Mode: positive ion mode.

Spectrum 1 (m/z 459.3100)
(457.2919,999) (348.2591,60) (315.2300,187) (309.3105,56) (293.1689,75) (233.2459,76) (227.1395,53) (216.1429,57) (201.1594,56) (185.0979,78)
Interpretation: Tentative composition C28H43O5+. This scan alone may not settle the call. tR 7.8 min.

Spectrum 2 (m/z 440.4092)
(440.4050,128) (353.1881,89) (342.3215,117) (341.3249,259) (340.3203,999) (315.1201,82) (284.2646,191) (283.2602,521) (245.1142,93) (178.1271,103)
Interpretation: Tentative composition C27H54NO3+. This scan alone may not settle the call. Much of the strong signal is not assigned to this ion. tR 7.4 min.

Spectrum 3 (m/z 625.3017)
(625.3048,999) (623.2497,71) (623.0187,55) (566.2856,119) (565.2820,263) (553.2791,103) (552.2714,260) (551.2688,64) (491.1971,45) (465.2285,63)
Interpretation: Losses from the precursor: C2H4O2 to 565.2820. Ion C36H41N4O6+, likely [M+H]+ of C36H40N4O6; structure open. This scan alone may not settle the call. tR 7.9 min.
Ranked candidates for C36H40N4O6 [M+H]+: COC(=O)CCC1=C(C)c2cc3[nH]c(cc3C)cc3[nH]c(cc4nc(cc1n2)C(CCC(=O)OC)=C4C)c(CCC(=O)OC)c3C: 0.05; COC(=O)CCc1c2[nH]c(c1C)C=c1[nH]c(c(C)c1C(C)=O)=Cc1[nH]c(c(C)c1C(C)=O)C=c1[nH]c(c(CCC(=O)OC)c1C)=C2: 0.04; CCC1=C(C)C2=CC3=C(C=CO)C(C)(O)C(=CC4=NC(=CC5=NC(=CC1=N2)C(C)=C5CCC(=O)OC)C(CCC(=O)OC)=C4C)N3: 0.04; not listed: 0.87

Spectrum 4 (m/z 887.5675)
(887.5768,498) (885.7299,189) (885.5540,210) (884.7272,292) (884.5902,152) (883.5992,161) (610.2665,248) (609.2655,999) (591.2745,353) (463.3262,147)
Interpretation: Tentative composition C55H75N4O6+. tR 8.7 min.

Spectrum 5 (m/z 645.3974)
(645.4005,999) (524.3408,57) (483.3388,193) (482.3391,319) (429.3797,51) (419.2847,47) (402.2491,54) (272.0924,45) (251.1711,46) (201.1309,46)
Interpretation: Tentative composition C35H58NaO9+. This scan alone may not settle the call. tR 7.4 min.

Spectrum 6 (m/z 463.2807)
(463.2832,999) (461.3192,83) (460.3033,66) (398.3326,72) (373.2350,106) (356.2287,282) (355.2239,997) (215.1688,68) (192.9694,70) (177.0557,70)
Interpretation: Fragment formulas: 373.2350 C21H34NaO4+, 355.2239 C21H32NaO3+. Tentative composition C28H40NaO4+. tR 8.6 min.
Ranked candidates for C28H40O4 [M+Na]+: Jiangxienone, CC(C)C(C)C=CC(C)C1CCC2C(=CC(=O)OC3(C)CCC=CC3=O)C(=O)CCC21C: 0.20; not listed: 0.80

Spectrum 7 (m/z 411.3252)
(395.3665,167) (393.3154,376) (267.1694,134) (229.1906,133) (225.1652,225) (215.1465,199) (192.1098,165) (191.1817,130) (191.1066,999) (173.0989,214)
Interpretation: Losses from the precursor: H2O to 393.3154. Peaks explained: 393.3154 C28H41O+, 191.1066 C12H15O2+. Ion formula C28H43O2+; adduct and structure open. tR 8.5 min.

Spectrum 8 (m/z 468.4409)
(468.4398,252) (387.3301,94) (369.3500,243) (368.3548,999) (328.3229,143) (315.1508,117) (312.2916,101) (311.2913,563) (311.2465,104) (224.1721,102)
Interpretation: Ion formula C29H58NO3+; adduct and structure open. This scan alone may not settle the call. tR 8.1 min.

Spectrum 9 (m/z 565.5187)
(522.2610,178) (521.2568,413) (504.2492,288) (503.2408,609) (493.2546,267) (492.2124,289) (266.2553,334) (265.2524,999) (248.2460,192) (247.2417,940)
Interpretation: Tentative composition C36H69O4+. This scan alone may not settle the call. tR 8.6 min.

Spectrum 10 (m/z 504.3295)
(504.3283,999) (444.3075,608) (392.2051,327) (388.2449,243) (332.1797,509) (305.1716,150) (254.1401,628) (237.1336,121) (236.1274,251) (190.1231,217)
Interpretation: Losses from the precursor: C2H4O2 to 444.3075. Tentative composition C27H47NNaO6+. tR 8.4 min.

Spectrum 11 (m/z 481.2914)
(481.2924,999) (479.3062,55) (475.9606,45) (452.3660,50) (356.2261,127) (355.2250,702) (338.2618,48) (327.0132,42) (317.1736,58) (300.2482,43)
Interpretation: Ion C28H42NaO5+, likely [M+Na]+ of C28H42O5; structure open. This scan alone may not settle the call. tR 7.8 min.
Ranked candidates for C28H42O5 [M+Na]+: Chaxine B, CC(C)C(C)C=CC(C)C1CCC2C(=CC(=O)OC3(C)CCC(O)CC3=O)C(=O)CCC21C: 0.30; CC(C)C(C)C=CC(C)C1CCC2C(=CC(=O)OC3CCC(C)(O)C(=O)C3)C(=O)CCC21C: 0.03; not listed: 0.67

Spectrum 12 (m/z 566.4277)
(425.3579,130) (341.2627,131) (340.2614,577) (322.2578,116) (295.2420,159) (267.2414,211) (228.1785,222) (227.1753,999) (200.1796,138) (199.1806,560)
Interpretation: [M+H]+ of C30H55N5O5; a weak lead is Viscumamide, CCC(C)C1NC(=O)C(CC(C)C)NC(=O)C(C(C)CC)NC(=O)C(CC(C)C)NC(=O)C(CC(C)C)NC1=O or something close to it. This scan alone may not settle the call. tR 6.7 min.
Ranked candidates for C30H55N5O5 [M+H]+: CC(C)CC1NC(=O)C(CC(C)C)NC(=O)C(CC(C)C)NC(=O)C(CC(C)C)NC(=O)C(CC(C)C)NC1=O: 0.17; Viscumamide, CCC(C)C1NC(=O)C(CC(C)C)NC(=O)C(C(C)CC)NC(=O)C(CC(C)C)NC(=O)C(CC(C)C)NC1=O: 0.12; Clavatustide C, CCC(C)C1NC(=O)C(CC(C)C)NC(=O)C(CC(C)C)NC(=O)C(CC(C)C)NC(=O)C(C(C)CC)NC1=O: 0.07; Cyclo-(L-Ile-Leu-Leu-Leu-Leu), CCC(C)C1NC(=O)C(CC(C)C)NC(=O)C(CC(C)C)NC(=O)C(CC(C)C)NC(=O)C(CC(C)C)NC1=O: 0.06; not listed: 0.58

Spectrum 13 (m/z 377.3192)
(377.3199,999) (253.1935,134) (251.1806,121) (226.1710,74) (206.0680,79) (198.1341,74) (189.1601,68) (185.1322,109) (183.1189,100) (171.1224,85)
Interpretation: Tentative composition C28H41+. This ion alone may not settle the call. tR 7.9 min.

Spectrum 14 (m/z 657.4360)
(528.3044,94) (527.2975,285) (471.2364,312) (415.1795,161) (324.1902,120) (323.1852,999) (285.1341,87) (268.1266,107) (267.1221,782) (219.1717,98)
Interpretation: Tentatively CC(C)(C)c1cc(CCC(=O)OCC(CO)(CO)COC(=O)CCc2cc(C(C)(C)C)c(O)c(C(C)(C)C)c2)cc(C(C)(C)C)c1O (C39H60O8, [M+H]+). tR 8.2 min.
Ranked candidates for C39H60O8 [M+H]+: CC(C)(C)c1cc(CCC(=O)OCC(CO)(CO)COC(=O)CCc2cc(C(C)(C)C)c(O)c(C(C)(C)C)c2)cc(C(C)(C)C)c1O: 0.62; CC(C)(C)c1cc(CCC(=O)OCC(C)(COC(=O)CCc2cc(C(C)(C)C)c(O)c(C(C)(C)C)c2)C(O)O)cc(C(C)(C)C)c1O: 0.07; not listed: 0.31

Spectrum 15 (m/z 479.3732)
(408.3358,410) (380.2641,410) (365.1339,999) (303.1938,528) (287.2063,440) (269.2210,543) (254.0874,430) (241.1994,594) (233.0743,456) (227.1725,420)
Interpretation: Tentative composition C29H51O5+. This scan alone may not settle the call. Much of the strong signal is not assigned to this ion. tR 6.8 min.

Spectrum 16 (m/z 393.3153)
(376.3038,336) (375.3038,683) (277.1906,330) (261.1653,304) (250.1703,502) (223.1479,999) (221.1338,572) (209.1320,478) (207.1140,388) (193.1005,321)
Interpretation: Losses from the precursor: H2O to 375.3038. Tentative composition C28H41O+. tR 8.5 min.

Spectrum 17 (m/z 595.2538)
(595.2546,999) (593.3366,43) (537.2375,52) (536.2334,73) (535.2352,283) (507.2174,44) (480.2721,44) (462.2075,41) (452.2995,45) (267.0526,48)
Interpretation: Tentative composition C34H35N4O6+. This scan alone may not settle the call. tR 7.6 min.

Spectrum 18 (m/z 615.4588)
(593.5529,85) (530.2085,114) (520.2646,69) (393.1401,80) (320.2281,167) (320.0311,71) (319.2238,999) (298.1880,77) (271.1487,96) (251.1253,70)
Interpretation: Tentative composition C36H64NaO6+. This scan alone may not settle the call. tR 7.1 min.

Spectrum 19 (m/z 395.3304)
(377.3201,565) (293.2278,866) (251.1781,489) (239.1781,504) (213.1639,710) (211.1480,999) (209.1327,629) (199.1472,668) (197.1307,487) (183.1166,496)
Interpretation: Losses from the precursor: H2O to 377.3201. Tentative composition C28H43O+. This scan alone may not settle the call. tR 8.7 min.
Ranked candidates for C28H42O [M+H]+: dehydroergosterol, CC(C)C(C)C=CC(C)C1CCC2C3=CC=C4CC(O)CCC4(C)C3=CCC21C: 0.15; C=C(C=CC(C)C1CCC2C3=CCC4CC(O)CCC4(C)C3=CCC21C)C(C)C: 0.03; Ergosta-4,6,8,22E-tetraen-11beta-OL, CC(C)C(C)C=CC(C)C1CCC2C3=C(C(O)CC21C)C1(C)CCCC=C1C=C3: 0.03; CC(C)C(C)C=CC(C)C1CCC2C3=CC(O)C45CC4CCC5(C)C3=CCC21C: 0.03; not listed: 0.76

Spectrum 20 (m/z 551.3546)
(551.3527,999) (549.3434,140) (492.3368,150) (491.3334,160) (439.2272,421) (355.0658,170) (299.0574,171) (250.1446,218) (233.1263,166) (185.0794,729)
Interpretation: Losses from the precursor: C2H4O2 to 491.3334. Tentative composition C29H52NaO8+. This scan alone may not settle the call. tR 8.9 min.

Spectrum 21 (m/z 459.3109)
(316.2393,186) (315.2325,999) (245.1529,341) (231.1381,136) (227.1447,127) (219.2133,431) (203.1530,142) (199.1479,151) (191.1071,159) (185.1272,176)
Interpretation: Fragments: 315.2325 C21H31O2+, 245.1529 C16H21O2+, 231.1381 C15H19O2+, 199.1479 C15H19+, 191.1071 C12H15O2+. Tentative composition C28H43O5+. tR 8.0 min.
Ranked candidates for C28H42O5 [M+H]+: Chaxine B, CC(C)C(C)C=CC(C)C1CCC2C(=CC(=O)OC3(C)CCC(O)CC3=O)C(=O)CCC21C: 0.20; CC(C)C(C)C=CC(C)C1CCC2C(=CC(=O)OC3CCC(C)(O)C(=O)C3)C(=O)CCC21C: 0.04; not listed: 0.76

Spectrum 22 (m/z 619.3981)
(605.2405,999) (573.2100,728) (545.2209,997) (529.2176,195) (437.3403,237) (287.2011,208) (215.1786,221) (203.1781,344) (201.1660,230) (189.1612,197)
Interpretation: Ion C39H55O6+, likely [M+H]+ of C39H54O6; structure open. Much of the strong signal is not assigned to this ion. tR 7.5 min.

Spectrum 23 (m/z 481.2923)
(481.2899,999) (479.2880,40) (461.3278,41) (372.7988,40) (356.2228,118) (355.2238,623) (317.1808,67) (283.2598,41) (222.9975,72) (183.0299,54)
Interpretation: Ion C28H42NaO5+, likely [M+Na]+ of C28H42O5; structure open. This scan alone may not settle the call. tR 7.7 min.
Ranked candidates for C28H42O5 [M+Na]+: Chaxine B, CC(C)C(C)C=CC(C)C1CCC2C(=CC(=O)OC3(C)CCC(O)CC3=O)C(=O)CCC21C: 0.30; CC(C)C(C)C=CC(C)C1CCC2C(=CC(=O)OC3CCC(C)(O)C(=O)C3)C(=O)CCC21C: 0.03; not listed: 0.67

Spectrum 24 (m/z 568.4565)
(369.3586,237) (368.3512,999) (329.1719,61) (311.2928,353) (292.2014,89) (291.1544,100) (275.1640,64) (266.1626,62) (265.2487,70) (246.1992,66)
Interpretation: Tentative composition C33H62NO6+. tR 8.2 min.

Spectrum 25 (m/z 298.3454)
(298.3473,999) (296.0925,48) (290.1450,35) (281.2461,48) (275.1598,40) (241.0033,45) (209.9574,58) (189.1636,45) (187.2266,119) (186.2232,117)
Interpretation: Tentative composition C20H44N+. This scan alone may not settle the call. tR 7.0 min.

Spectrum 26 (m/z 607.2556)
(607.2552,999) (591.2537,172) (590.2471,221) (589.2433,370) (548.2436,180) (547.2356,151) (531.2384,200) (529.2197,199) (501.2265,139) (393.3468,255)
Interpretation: Losses from the precursor: H2O to 589.2433, C2H4O2 to 547.2356. Ion C35H35N4O6+, likely [M+H]+ of C35H34N4O6; structure open. tR 8.3 min.

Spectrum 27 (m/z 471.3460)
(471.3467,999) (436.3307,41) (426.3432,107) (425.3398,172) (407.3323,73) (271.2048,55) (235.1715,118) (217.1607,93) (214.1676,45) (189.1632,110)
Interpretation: Losses from the precursor: CH2O2 to 425.3398. Ion C30H47O4+, likely [M+H]+ of C30H46O4; structure open. tR 6.7 min.

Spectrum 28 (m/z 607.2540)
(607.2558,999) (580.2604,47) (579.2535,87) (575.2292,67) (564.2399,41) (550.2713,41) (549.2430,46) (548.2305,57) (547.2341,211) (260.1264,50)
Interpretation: Losses from the precursor: CH4O to 575.2292, C2H4O2 to 547.2341. Fragments: 575.2292 C34H31N4O5+, 547.2341 C33H31N4O4+. Tentative composition C35H35N4O6+. tR 8.7 min.

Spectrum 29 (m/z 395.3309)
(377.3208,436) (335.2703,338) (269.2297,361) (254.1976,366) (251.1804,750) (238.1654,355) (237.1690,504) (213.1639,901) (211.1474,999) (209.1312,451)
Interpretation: Losses from the precursor: H2O to 377.3208. Tentative composition C28H43O+. tR 7.8 min.

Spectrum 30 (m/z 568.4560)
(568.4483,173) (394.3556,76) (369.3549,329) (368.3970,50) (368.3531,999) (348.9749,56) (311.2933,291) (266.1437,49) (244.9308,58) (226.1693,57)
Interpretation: Tentative composition C33H62NO6+. This scan alone may not settle the call. tR 8.2 min.

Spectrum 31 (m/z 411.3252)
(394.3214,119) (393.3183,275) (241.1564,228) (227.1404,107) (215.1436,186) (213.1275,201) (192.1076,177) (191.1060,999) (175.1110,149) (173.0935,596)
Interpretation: Ion formula C28H43O2+; adduct and structure open. This scan alone may not settle the call. tR 8.5 min.
Ranked candidates: Ergosterol peroxide, CC(C)C(C)C=CC(C)C1CCC2C1(C)CCC1C23C=CC2(CC(O)CCC12C)OO3 as [M+H-H2O]+: 0.30; (6alpha,22E)-6-Hydroxy-4,7,22-ergostatrien-3-one, CC(C)C(C)C=CC(C)C1CCC2C3=CC(O)C4=CC(=O)CCC4(C)C3CCC21C as [M+H]+: 0.13; cyathisterone, CC(C)C(C)C=CC(C)C1CCC2C3=CC(=O)C4CC(=O)CCC4(C)C3CCC21C as [M+H]+: 0.08; not listed: 0.49

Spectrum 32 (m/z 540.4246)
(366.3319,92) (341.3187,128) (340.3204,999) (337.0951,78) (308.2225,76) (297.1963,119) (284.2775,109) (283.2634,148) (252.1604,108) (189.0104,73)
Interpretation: Tentative composition C31H58NO6+. tR 7.5 min.

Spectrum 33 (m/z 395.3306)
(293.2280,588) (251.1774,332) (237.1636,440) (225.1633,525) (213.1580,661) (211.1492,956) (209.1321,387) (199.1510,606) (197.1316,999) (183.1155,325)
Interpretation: Tentative composition C28H43O+. This scan alone may not settle the call. tR 8.7 min.

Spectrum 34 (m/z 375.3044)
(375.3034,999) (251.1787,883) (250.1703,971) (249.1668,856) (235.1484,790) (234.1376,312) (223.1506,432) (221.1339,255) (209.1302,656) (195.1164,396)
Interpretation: Tentative composition C28H39+. This scan alone may not settle the call. tR 8.7 min.

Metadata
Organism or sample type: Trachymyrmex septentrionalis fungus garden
Instrument: maXis
Extract: dichloromethane/methanol
Material: fungus garden
Method: C18 reversed phase, ESI, maXis Q-TOF
Dataset: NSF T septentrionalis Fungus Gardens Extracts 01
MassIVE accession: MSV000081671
